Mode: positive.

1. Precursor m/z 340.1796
S (over 50%): 110.071 [C5H8N3+]
M (15 to 50%): 147.076, 155.091 [C6H11N4O+], 227.101, 244.126, 266.124, 323.145
W (up to 15%): 83.061 [C4H7N2+], 84.044 [C4H6NO+], 86.096 [C5H12N+], 111.074, 115.086 [C5H11N2O+], 121.041, 130.049, 141.063, 158.095 [C11H12N+], 168.079, 176.082 [C9H10N3O+], 186.086, 188.067, 205.100, 221.102 [C10H13N4O2+], 226.114, 244.159, 245.130, 248.114 [C11H14N5O2+], 249.097, 250.101, 253.166, 260.115 [C12H14N5O2+], 287.124, 288.106, 289.131, 299.168, 305.133, 306.126
ID: [M+H]+ of C18H21N5O2; best candidate, uncertain: Alogliptin, Cn1c(=O)cc(N2CCCC(N)C2)n(Cc2ccccc2C#N)c1=O. This scan alone may not settle the call. (p = 0.51). Retention 0.8 min.
Structure candidates for C18H21N5O2 [M+H]+, most likely first: Alogliptin, Cn1c(=O)cc(N2CCCC(N)C2)n(Cc2ccccc2C#N)c1=O (0.51) | not listed (0.49)

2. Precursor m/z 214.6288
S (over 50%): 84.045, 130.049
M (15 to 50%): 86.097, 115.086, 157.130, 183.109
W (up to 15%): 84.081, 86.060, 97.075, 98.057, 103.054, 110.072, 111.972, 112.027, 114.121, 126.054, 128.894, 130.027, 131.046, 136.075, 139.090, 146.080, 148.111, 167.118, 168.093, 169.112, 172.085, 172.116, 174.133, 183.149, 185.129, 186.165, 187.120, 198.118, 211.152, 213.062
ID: Not annotated. Retention 0.9 min.

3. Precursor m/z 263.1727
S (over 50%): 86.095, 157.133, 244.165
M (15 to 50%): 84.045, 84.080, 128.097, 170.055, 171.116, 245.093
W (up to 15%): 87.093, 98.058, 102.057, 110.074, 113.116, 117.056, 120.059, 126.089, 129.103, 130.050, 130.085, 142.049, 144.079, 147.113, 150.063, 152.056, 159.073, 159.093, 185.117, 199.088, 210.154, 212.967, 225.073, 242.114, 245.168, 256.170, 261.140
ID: Low-mass fragments fit 86.095 C5H12N+, 84.080 C5H10N+, 84.045 C4H6NO+. Retention 0.9 min.

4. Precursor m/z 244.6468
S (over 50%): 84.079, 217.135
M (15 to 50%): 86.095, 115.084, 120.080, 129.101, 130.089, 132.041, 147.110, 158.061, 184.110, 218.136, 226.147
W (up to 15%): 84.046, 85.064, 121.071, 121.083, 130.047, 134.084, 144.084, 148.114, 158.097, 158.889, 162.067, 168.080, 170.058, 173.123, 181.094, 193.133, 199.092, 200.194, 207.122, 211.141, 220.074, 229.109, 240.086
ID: Not annotated. Retention 0.9 min.

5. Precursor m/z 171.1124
S (over 50%): 171.112 [precursor]
M (15 to 50%): 114.091 [C6H12NO+]
W (up to 15%): 75.057, 80.058, 81.070 [C6H9+], 84.043 [C4H6NO+], 86.096 [C5H12N+], 87.056 [C3H7N2O+], 87.099, 95.047, 96.082, 97.066, 98.071, 98.096 [C6H12N+], 107.085, 107.974, 111.080 [C7H11O+], 111.965, 114.045, 114.109, 115.048, 116.122, 125.097, 126.090 [C7H12NO+], 127.095, 130.006, 130.019, 132.003, 132.028, 134.945, 141.102 [C7H13N2O+], 142.105, 143.118 [C7H15N2O+], 148.011, 159.069, 168.022
ID: C8H15N2O2+; most likely C8H14N2O2 as [M+H]+. No structure assigned. This scan alone may not settle the call. (p = 0.91). Retention 1.0 min.
Structure candidates for C8H14N2O2 [M+H]+, most likely first: Levetiracetam, CCC(C(N)=O)N1CCCC1=O (0.31) | 2-(2-oxoazepan-1-yl)acetamide, NC(=O)CN1CCCCCC1=O (0.18) | 2-methyl-5-propan-2-yl-2,5-dihydropyrazine-3,6-diol, CC1N=C(O)C(C(C)C)N=C1O (0.12) | not listed (0.39)

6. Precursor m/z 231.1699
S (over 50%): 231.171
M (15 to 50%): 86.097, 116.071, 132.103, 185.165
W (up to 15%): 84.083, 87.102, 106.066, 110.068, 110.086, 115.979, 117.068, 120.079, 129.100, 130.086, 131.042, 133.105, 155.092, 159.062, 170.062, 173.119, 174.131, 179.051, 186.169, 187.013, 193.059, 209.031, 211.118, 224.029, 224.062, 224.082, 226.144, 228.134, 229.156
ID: C11H23N2O3+; most likely C11H22N2O3 as [M+H]+. No structure assigned. Retention 0.9 min.

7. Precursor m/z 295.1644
S (over 50%): 86.096 [C5H12N+]
W (up to 15%): 84.081 [C5H10N+], 87.099, 110.072, 120.081 [C8H10N+], 136.078, 166.084, 182.080 [C9H12NO3+], 183.087, 219.161, 231.114, 247.154, 278.124, 291.086, 293.162, 295.163 [precursor]
ID: Tentatively H-Leu-Tyr-OH, CC(C)CC(N)C(=O)NC(Cc1ccc(O)cc1)C(=O)O or a related isomer (C15H22N2O4, [M+H]+). Likely class: Carboxylic acids and derivatives. (p = 0.52). Retention 0.9 min.
Structure candidates for C15H22N2O4 [M+H]+, most likely first: H-Leu-Tyr-OH, CC(C)CC(N)C(=O)NC(Cc1ccc(O)cc1)C(=O)O (0.52) | Ile-Tyr, CCC(C)C(N)C(=O)NC(Cc1ccc(O)cc1)C(=O)O (0.11) | not listed (0.37)

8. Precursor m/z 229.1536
S (over 50%): 116.070 [C5H10NO2+], 211.106
M (15 to 50%): 86.096 [C5H12N+], 141.103 [C7H13N2O+], 183.113 [C9H15N2O2+], 229.153 [precursor]
W (up to 15%): 84.044 [C4H6NO+], 85.038 [C3H5N2O+], 105.069 [C8H9+], 113.034 [C4H5N2O2+], 113.108 [C6H13N2+], 118.085 [C5H12NO2+], 169.098, 184.113, 212.111
ID: C11H21N2O3+; most likely C11H20N2O3 as [M+H]+. No structure assigned. (p = 0.92). Retention 0.9 min.

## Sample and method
Acquired on: maXis
Method: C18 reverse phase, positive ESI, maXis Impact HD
Run type: blank
Study: HMP cultures full set
